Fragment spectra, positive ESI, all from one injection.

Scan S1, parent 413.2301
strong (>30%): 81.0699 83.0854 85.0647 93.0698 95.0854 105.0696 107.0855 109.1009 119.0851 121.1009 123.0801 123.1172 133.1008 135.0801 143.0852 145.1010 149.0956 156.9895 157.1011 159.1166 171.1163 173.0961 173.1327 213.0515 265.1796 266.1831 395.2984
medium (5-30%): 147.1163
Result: C18H38O8P+; most likely C18H37O8P as [M+H]+. No structure assigned. A better scan would help confirm this. Elutes at 10.4 min.
Fragment ions: 265.1796 C16H25O3+ | 213.0515 C6H14O6P+ | 173.1327 C13H17+ | 173.0961 C12H13O+ | 171.1163 C13H15+ | 159.1166 C12H15+ | 157.1011 C12H13+ | 156.9895 C2H6O6P+ | 149.0956 C10H13O+ | 147.1163 C11H15+ | 143.0852 C11H11+ | 135.0801 C9H11O+ | 123.1172 C9H15+ | 123.0801 C8H11O+ | 121.1009 C9H13+ | 119.0851 C9H11+ | 109.1009 C8H13+ | 107.0855 C8H11+ | 105.0696 C8H9+ | 95.0854 C7H11+ | 93.0698 C7H9+ | 85.0647 C5H9O+ | 83.0854 C6H11+ | 81.0699 C6H9+
Chance of each structure for C18H37O8P [M+H]+: CCCCOCCOP(=O)(OCCOCCCC)OCC(=O)OCCCC (in silico): 14% | something else: 86%

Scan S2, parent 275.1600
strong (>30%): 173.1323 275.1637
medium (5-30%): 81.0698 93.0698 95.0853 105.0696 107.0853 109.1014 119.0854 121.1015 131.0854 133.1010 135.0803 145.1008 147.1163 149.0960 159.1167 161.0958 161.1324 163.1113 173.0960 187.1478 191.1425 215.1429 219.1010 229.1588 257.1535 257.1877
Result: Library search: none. Formula: undetermined. Fragments with one fitting formula: 163.1113 C11H15O+, 161.1324 C12H17+, 149.0960 C10H13O+, 147.1163 C11H15+, 135.0803 C9H11O+, 119.0854 C9H11+, 109.1014 C8H13+, 107.0853 C8H11+, 105.0696 C8H9+, 95.0853 C7H11+, 93.0698 C7H9+, 81.0698 C6H9+. Elutes at 10.4 min.

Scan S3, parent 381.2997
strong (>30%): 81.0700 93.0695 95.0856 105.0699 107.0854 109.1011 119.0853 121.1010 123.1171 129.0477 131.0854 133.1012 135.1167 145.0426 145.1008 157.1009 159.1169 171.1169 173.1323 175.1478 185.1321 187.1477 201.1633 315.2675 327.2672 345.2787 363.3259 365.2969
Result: Ion formula probably C23H41O4+. Elutes at 10.5 min.
Fragment ions: 345.2787 C23H37O2+ | 327.2672 C23H35O+ | 315.2675 C22H35O+ | 201.1633 C15H21+ | 187.1477 C14H19+ | 185.1321 C14H17+ | 175.1478 C13H19+ | 173.1323 C13H17+ | 171.1169 C13H15+ | 159.1169 C12H15+ | 157.1009 C12H13+ | 135.1167 C10H15+ | 131.0854 C10H11+ | 123.1171 C9H15+ | 121.1010 C9H13+ | 119.0853 C9H11+ | 109.1011 C8H13+ | 107.0854 C8H11+ | 105.0699 C8H9+ | 95.0856 C7H11+ | 93.0695 C7H9+ | 81.0700 C6H9+

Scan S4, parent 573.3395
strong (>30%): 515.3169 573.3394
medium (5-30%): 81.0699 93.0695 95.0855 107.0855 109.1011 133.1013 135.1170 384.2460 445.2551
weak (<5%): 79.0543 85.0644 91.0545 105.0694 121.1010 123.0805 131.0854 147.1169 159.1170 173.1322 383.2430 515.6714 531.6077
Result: C31H50NaO8+; most likely C31H50O8 as [M+Na]+. No structure assigned. Elutes at 10.5 min.
Fragment ions: 573.3394 precursor | 445.2551 C24H38NaO6+ | 383.2430 C21H35O6+ | 173.1322 C13H17+ | 159.1170 C12H15+ | 147.1169 C11H15+ | 135.1170 C10H15+ | 131.0854 C10H11+ | 123.0805 C8H11O+ | 121.1010 C9H13+ | 109.1011 C8H13+ | 107.0855 C8H11+ | 105.0694 C8H9+ | 95.0855 C7H11+ | 93.0695 C7H9+ | 91.0545 C7H7+ | 85.0644 C5H9O+ | 81.0699 C6H9+ | 79.0543 C6H7+

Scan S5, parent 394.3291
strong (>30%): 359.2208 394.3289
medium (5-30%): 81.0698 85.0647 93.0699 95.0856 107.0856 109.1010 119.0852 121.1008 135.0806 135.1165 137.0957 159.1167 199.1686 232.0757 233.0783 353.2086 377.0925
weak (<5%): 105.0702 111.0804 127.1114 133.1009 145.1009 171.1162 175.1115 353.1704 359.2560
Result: The ion is C22H45NNaO3+. Another ion of the same compound would help confirm this. Elutes at 10.5 min.

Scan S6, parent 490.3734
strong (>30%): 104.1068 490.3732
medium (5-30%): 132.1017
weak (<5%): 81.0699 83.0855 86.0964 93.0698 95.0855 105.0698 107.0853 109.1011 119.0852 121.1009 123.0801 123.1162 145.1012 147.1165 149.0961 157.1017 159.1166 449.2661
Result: Likely LDGCC 16:0, CCCCCCCCCCCCCCCC(=O)OCC(O)COC(OCC[N+](C)(C)C)C(=O)[O-] or a close isomer (C26H51NO7, [M+H]+). Elutes at 10.6 min.
Fragment ions: 490.3732 precursor | 132.1017 C6H14NO2+ | 104.1068 C5H14NO+
Chance of each structure for C26H51NO7 [M+H]+: LDGCC 16:0, CCCCCCCCCCCCCCCC(=O)OCC(O)COC(OCC[N+](C)(C)C)C(=O)[O-]: 82% | something else: 18%

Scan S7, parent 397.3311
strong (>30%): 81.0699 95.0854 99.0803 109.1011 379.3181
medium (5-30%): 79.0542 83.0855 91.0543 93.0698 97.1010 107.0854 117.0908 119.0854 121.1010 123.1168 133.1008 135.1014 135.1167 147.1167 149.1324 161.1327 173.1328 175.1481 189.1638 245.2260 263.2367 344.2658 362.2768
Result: The ion is C24H45O4+. Class: Fatty Acyls. Elutes at 10.6 min.
Fragment ions: 263.2367 C18H31O+ | 189.1638 C14H21+ | 175.1481 C13H19+ | 173.1328 C13H17+ | 161.1327 C12H17+ | 149.1324 C11H17+ | 147.1167 C11H15+ | 135.1167 C10H15+ | 135.1014 C6H15O3+ | 123.1168 C9H15+ | 121.1010 C9H13+ | 119.0854 C9H11+ | 117.0908 C6H13O2+ | 109.1011 C8H13+ | 107.0854 C8H11+ | 99.0803 C6H11O+ | 97.1010 C7H13+ | 95.0854 C7H11+ | 93.0698 C7H9+ | 91.0543 C7H7+ | 83.0855 C6H11+ | 81.0699 C6H9+ | 79.0542 C6H7+

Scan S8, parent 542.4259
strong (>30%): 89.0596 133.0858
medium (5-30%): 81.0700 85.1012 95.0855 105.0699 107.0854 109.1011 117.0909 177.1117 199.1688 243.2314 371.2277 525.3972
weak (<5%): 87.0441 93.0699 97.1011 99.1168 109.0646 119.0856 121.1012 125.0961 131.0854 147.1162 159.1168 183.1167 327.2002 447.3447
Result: [M+NH4]+ of C27H56O9; a weak lead is CCCCCCCCCCCOCCOCCOCCOCCOCCOCCOCCOCCO or something close to it. Class: Organooxygen compounds. Elutes at 10.6 min.
Fragment ions: 525.3972 C27H57O9+ | 371.2277 C16H35O9+ | 243.2314 C15H31O2+ | 199.1688 C12H23O2+ | 177.1117 C8H17O4+ | 117.0909 C6H13O2+ | 109.1011 C8H13+ | 107.0854 C8H11+ | 105.0699 C8H9+ | 95.0855 C7H11+ | 89.0596 C4H9O2+ | 85.1012 C6H13+ | 81.0700 C6H9+
Chance of each structure for C27H56O9 [M+NH4]+: CCCCCCCCCCCOCCOCCOCCOCCOCCOCCOCCOCCO: 50% | something else: 50%
